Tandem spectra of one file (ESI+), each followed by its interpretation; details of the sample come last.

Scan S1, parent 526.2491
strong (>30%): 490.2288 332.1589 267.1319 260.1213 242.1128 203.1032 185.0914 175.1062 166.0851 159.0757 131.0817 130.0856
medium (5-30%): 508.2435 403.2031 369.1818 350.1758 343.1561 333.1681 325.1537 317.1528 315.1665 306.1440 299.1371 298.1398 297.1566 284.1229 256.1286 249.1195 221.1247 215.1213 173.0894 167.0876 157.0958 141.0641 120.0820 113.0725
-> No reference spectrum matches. No confident formula. Losses from the precursor: 2 H2O to 490.2288. Fragments with one fitting formula: 159.0757 C6H11N2O3+, 130.0856 C6H12NO2+. Retention 132 s.

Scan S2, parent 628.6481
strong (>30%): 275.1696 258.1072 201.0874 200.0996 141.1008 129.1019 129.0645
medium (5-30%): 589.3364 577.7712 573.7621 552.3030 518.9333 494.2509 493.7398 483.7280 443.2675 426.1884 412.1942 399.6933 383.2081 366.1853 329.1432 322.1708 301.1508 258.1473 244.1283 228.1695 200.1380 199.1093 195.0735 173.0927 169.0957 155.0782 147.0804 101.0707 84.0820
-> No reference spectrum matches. No confident formula. Fragments with one fitting formula: 129.1019 C6H13N2O+, 101.0707 C4H9N2O+. Retention 140 s.

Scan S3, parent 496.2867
strong (>30%): 496.2876 [precursor] 255.1431
medium (5-30%): 272.1658 256.1499 198.1317 197.1270 [C10H17N2O2+] 175.1176 [C6H15N4O2+] 158.0919 [C6H12N3O2+] 141.0827 140.0781 115.0854 [C5H11N2O+]
weak (<5%): 341.1109 325.9174 294.9972 230.1449 195.0845 144.0673 129.0662 [C5H9N2O2+] 112.0894 84.0456
-> Tentative composition C22H38N7O6+. Retention 153 s.

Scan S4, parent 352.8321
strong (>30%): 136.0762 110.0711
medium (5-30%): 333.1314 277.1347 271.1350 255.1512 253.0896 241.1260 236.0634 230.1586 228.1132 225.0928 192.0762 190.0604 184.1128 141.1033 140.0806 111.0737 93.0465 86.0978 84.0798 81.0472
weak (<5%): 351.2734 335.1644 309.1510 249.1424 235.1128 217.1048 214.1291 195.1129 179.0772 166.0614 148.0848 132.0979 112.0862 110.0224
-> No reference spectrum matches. No confident formula. Fragments with one fitting formula: 140.0806 C6H10N3O+, 110.0711 C5H8N3+, 84.0798 C5H10N+. Retention 165 s.

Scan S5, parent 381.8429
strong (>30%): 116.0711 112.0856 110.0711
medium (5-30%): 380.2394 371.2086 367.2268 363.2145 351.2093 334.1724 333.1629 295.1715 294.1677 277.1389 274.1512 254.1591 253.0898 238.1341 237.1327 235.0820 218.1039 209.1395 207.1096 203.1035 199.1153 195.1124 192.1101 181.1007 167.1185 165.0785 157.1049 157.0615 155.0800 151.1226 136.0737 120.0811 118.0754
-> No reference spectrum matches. No confident formula. Fragments with one fitting formula: 151.1226 C9H15N2+, 120.0811 C8H10N+. Retention 169 s.

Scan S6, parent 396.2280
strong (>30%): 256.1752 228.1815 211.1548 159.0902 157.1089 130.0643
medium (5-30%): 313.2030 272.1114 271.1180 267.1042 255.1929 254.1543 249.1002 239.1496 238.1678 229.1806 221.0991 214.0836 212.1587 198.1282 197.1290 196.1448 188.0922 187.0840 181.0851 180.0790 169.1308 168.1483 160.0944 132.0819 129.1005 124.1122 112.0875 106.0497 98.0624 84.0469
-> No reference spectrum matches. No confident formula. Fragments with one fitting formula: 168.1483 C9H18N3+, 130.0643 C9H8N+, 124.1122 C8H14N+, 106.0497 C3H8NO3+. Retention 191 s.

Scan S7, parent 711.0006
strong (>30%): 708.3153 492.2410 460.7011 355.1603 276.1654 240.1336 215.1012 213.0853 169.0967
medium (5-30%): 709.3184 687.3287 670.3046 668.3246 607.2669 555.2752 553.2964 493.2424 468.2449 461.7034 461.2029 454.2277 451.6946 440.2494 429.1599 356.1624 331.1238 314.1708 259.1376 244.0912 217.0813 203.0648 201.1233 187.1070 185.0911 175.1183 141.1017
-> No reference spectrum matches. No confident formula. Fragments with one fitting formula: 169.0967 C8H13N2O2+, 141.1017 C7H13N2O+. Retention 195 s.

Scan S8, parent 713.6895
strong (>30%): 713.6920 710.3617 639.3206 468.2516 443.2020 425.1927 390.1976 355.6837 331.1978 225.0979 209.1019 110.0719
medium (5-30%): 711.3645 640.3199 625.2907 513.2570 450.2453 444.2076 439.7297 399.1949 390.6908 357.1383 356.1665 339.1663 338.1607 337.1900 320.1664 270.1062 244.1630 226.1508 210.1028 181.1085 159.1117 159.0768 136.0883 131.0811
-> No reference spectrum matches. No confident formula. Fragments with one fitting formula: 131.0811 C5H11N2O2+. Retention 203 s.

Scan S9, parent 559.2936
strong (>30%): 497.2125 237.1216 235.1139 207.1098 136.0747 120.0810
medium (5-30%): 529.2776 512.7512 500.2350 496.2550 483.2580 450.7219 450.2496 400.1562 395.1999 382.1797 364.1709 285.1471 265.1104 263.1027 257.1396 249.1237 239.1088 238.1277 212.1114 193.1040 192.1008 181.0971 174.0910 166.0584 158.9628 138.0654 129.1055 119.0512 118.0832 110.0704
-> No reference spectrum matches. No confident formula. Fragments with one fitting formula: 138.0654 C6H8N3O+, 120.0810 C8H10N+, 110.0704 C5H8N3+. Retention 217 s.

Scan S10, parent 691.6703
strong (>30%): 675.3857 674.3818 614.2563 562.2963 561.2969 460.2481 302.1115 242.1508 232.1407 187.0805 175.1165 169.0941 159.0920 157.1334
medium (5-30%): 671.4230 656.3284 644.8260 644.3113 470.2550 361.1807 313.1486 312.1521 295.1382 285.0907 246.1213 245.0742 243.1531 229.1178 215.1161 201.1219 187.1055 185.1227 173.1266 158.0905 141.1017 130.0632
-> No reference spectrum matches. No confident formula. Fragments with one fitting formula: 157.1334 C8H17N2O+, 141.1017 C7H13N2O+. Retention 225 s.

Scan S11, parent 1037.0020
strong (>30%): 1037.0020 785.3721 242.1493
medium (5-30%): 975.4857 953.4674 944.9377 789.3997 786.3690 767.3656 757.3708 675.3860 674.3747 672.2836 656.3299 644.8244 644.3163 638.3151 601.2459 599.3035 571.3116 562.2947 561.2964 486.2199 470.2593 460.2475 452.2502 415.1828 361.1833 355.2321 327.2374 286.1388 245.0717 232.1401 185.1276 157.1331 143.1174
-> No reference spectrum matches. No confident formula. Fragments with one fitting formula: 157.1331 C8H17N2O+, 143.1174 C7H15N2O+. Retention 225 s.

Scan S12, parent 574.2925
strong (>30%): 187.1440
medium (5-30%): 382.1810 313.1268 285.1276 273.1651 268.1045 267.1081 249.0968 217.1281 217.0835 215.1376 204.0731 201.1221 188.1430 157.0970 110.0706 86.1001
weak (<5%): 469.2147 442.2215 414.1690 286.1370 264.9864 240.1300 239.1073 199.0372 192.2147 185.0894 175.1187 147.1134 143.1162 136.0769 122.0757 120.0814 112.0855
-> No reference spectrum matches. No confident formula. Fragments with one fitting formula: 157.0970 C7H13N2O2+, 110.0706 C5H8N3+. Retention 231 s.

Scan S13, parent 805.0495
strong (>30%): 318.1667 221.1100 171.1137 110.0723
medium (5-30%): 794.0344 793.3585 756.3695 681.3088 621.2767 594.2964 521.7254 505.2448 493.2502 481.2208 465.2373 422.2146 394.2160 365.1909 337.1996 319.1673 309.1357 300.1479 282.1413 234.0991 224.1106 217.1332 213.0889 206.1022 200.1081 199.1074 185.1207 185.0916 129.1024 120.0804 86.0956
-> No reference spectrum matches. No confident formula. Fragments with one fitting formula: 129.1024 C6H13N2O+, 120.0804 C8H10N+, 86.0956 C5H12N+. Retention 262 s.

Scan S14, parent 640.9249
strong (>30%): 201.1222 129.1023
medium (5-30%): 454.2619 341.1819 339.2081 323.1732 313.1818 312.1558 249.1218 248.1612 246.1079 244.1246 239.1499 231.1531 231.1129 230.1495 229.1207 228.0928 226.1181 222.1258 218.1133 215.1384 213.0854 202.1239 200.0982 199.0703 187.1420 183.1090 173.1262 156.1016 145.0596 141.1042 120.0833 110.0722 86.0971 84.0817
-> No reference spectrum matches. No confident formula. Fragments with one fitting formula: 156.1016 C8H14NO2+, 145.0596 C5H9N2O3+, 129.1023 C6H13N2O+. Retention 288 s.

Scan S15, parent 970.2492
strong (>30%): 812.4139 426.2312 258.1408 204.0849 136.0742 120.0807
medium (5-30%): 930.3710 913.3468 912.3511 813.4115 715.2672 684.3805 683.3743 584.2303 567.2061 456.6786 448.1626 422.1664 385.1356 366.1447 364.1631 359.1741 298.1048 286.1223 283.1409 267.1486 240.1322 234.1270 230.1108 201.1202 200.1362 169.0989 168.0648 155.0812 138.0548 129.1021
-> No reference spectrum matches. No confident formula. Fragments with one fitting formula: 168.0648 C8H10NO3+, 155.0812 C7H11N2O2+, 138.0548 C7H8NO2+, 129.1021 C6H13N2O+, 120.0807 C8H10N+. Retention 304 s.

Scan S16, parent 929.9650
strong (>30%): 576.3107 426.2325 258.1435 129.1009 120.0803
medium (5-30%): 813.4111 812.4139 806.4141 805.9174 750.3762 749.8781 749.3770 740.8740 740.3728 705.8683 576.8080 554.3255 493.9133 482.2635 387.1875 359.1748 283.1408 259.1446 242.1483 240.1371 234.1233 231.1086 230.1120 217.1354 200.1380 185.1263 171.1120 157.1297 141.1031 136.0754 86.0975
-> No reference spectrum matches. No confident formula. Fragments with one fitting formula: 136.0754 C8H10NO+, 120.0803 C8H10N+. Retention 304 s.

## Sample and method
Species: Mus musculus
MS platform: impact
Sample: material: caecum tissue; health: colorectal cancer; method: C18 RP-UHPLC, Bruker Maxis Impact, positive ESI; extract: methanol-water (1:1)
Dataset: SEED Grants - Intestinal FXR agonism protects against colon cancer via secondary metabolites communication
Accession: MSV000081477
